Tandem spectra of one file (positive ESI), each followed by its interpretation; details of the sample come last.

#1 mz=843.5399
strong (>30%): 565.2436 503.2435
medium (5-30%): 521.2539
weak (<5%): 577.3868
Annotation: Best ion formula, uncertain: C53H71N4O5+. tR 1522 s.
Fragment ions: 503.2435 = C32H31N4O2+; 521.2539 = C32H33N4O3+; 565.2436 = C33H33N4O5+

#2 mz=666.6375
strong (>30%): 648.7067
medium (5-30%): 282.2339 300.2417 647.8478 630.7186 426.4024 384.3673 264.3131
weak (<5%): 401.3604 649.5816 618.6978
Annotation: Best ion formula, uncertain: C42H84NO4+. This scan alone may not settle the call. Some main peaks are unassigned, so the spectrum may be mixed. tR 1522 s.

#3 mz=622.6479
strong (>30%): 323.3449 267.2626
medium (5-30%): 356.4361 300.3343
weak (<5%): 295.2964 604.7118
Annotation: Best ion formula, uncertain: C41H84NO2+. This scan alone may not settle the call. Some main peaks are unassigned, so the spectrum may be mixed. tR 1524 s.

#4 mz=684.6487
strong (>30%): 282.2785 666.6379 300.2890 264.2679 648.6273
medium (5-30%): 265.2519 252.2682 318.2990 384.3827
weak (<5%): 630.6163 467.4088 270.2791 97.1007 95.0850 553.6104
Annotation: A weak lead: Cer 42:0;O4, C42H85NO5, [M+H]+. tR 1526 s.
Fragment ions: 252.2682 = C17H34N+; 264.2679 = C18H34N+; 265.2519 = C18H33O+; 270.2791 = C17H36NO+; 282.2785 = C18H36NO+; 300.2890 = C18H38NO2+; 318.2990 = C18H40NO3+; 384.3827 = C24H50NO2+; 630.6163 = C42H80NO2+ (loss of 3 H2O); 648.6273 = C42H82NO3+ (loss of 2 H2O); 666.6379 = C42H84NO4+ (loss of H2O)

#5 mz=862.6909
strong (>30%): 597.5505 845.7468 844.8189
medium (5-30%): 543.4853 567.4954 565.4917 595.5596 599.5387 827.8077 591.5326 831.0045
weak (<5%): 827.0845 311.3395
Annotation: Best ion formula, uncertain: C55H92NO6+. This scan alone may not settle the call. Some main peaks are unassigned, so the spectrum may be mixed. tR 1528 s.

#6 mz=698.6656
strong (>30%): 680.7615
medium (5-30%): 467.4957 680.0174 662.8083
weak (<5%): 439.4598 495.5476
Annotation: Likely inorganic or metal-containing ion. tR 1530 s.

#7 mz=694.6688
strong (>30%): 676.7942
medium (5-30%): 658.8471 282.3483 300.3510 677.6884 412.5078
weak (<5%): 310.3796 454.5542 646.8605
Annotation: Likely inorganic or metal-containing ion. tR 1534 s.

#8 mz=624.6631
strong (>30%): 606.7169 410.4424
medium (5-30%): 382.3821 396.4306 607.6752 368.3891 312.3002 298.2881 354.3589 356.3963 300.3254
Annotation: Best ion formula, uncertain: C41H86NO2+. This scan alone may not settle the call. tR 1536 s.

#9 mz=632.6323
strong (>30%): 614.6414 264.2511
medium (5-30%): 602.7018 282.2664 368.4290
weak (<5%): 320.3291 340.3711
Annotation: The ion is C42H82NO2+. Another ion of the same compound would help confirm this. Some main peaks are unassigned, so the spectrum may be mixed. tR 1536 s.

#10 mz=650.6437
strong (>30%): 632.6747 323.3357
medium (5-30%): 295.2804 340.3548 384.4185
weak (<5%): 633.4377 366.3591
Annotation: Best ion formula, uncertain: C42H84NO3+. Some main peaks are unassigned, so the spectrum may be mixed. tR 1536 s.

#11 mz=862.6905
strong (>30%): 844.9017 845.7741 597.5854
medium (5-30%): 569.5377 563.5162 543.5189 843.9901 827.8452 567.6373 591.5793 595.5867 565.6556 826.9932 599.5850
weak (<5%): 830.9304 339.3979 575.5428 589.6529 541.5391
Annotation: Best ion formula, uncertain: C55H92NO6+. Some main peaks are unassigned, so the spectrum may be mixed. tR 1538 s.

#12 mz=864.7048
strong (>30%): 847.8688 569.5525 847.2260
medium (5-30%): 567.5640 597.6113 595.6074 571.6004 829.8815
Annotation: The ion is C55H94NO6+. This scan alone may not settle the call. Some main peaks are unassigned, so the spectrum may be mixed. tR 1540 s.

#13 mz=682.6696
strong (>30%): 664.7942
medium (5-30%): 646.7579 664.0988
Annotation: Best ion formula, uncertain: C43H88NO4+. Some main peaks are unassigned, so the spectrum may be mixed. tR 1540 s.

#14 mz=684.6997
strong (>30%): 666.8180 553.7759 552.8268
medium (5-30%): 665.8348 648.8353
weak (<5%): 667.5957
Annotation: Likely inorganic or metal-containing ion. tR 1544 s.

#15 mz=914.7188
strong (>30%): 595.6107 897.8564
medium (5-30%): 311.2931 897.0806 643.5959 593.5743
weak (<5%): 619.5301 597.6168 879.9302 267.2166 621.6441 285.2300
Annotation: The ion is C59H96NO6+. This scan alone may not settle the call. tR 1546 s.

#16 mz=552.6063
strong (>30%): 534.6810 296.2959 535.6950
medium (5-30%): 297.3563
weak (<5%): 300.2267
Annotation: Best ion formula, uncertain: C37H78NO+. This scan alone may not settle the call. tR 1547 s.

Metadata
Source given for the study: soil microbial community
MS platform: LTQ Orbitrap Velos Pro
Material: arid grassland soil
Method: LC-MS/MS positive mode, reversed-phase lipidomics
Time: 10 min after wet-up
Treatment: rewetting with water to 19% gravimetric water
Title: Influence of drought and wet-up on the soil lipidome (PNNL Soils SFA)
